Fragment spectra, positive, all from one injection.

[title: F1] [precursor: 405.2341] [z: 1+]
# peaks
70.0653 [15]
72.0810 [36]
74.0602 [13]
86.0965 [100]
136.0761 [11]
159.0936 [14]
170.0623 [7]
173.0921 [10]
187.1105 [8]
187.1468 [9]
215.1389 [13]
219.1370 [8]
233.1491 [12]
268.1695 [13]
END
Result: Likely formula C17H32N4O7 ([M+H]+, ion C17H33N4O7+). Estimated probability 0.72. Observed at 0.8 min.
Peak assignments: m/z 70.0653 C4H8N+; m/z 72.0810 C4H10N+; m/z 74.0602 C3H8NO+; m/z 86.0965 C5H12N+; m/z 136.0761 C8H10NO+; m/z 173.0921 C7H13N2O3+; m/z 215.1389 C10H19N2O3+; m/z 219.1370 C14H19O2+; m/z 233.1491 C10H21N2O4+; m/z 268.1695 C16H20N4+•

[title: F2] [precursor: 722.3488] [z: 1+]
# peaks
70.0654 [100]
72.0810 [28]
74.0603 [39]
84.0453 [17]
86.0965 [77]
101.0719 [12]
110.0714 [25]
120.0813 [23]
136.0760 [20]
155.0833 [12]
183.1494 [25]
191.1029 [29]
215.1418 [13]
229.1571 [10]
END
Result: Fragments with one fitting formula: 120.0813 C8H10N+, 101.0719 C4H9N2O+, 86.0965 C5H12N+, 84.0453 C4H6NO+, 74.0603 C3H8NO+, 72.0810 C4H10N+, 70.0654 C4H8N+. Possible markers: 120.0813 (phenylalanine immonium), 86.0965 (leucine or isoleucine immonium), 84.0453 (glutamate or glutamine fragment). Formula: undetermined. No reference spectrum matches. Observed at 2.4 min.

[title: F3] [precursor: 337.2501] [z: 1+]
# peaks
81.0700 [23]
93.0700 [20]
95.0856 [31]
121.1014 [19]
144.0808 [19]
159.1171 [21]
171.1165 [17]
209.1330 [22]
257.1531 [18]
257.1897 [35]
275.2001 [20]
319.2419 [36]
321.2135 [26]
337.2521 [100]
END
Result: Ion formula probably C24H33O+. This scan alone may not settle the call. Estimated probability 0.83. Observed at 3.7 min.
Peak assignments: m/z 81.0700 C6H9+; m/z 93.0700 C7H9+; m/z 95.0856 C7H11+; m/z 121.1014 C9H13+; m/z 159.1171 C12H15+; m/z 171.1165 C13H15+; m/z 209.1330 C16H17+; m/z 257.1897 C18H25O+; m/z 319.2419 C24H31+; m/z 337.2521 C24H33O+ precursor

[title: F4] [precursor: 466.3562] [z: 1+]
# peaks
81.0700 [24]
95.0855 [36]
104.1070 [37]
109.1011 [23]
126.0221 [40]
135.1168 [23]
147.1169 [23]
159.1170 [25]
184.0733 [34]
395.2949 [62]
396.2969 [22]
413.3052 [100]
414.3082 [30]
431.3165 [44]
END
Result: Fragments with one fitting formula: 159.1170 C12H15+, 147.1169 C11H15+, 135.1168 C10H15+, 109.1011 C8H13+, 104.1070 C5H14NO+, 95.0855 C7H11+, 81.0700 C6H9+. Possible markers: 104.1070 (choline). Formula: undetermined. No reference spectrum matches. Observed at 4.7 min.

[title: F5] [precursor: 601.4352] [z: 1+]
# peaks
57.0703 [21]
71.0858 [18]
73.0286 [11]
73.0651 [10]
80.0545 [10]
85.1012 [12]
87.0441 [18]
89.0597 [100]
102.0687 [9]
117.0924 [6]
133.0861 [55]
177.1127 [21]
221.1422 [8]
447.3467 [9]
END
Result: Fragments with one fitting formula: 89.0597 C4H9O2+, 87.0441 C4H7O2+, 85.1012 C6H13+, 73.0286 C3H5O2+, 71.0858 C5H11+, 57.0703 C4H9+. Possible markers: 89.0597 (polyethylene glycol unit). Formula: undetermined. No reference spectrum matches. Observed at 5.9 min.

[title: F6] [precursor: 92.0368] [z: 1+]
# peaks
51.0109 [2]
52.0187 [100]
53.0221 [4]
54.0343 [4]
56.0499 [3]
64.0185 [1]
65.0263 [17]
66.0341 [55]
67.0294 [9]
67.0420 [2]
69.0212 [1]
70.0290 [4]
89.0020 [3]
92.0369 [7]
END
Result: Neutral losses: HCN to 65.0263. Fragments with one fitting formula: 52.0187 C3H2N+. Formula: undetermined. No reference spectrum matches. Observed at 7.6 min.

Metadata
Organism: Mus musculus
Instrument: Q-Exactive
Preparation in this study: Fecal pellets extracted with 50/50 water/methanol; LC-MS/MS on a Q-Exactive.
Material: feces
Cage: 6
Genotype: LDLR knockout
Latitude and longitude as deposited: 32.84 N, 117.26 W
Medium: high-fat diet
Time: collection 12
Dose: 6 weeks
Setting: In chamber
Treatment: intermittent hypoxia (IHH)
Extract: 50/50 water/methanol
Dataset: Mouse Fecal Metabolites
Keywords: Mouse, Fecal, Feces
Repository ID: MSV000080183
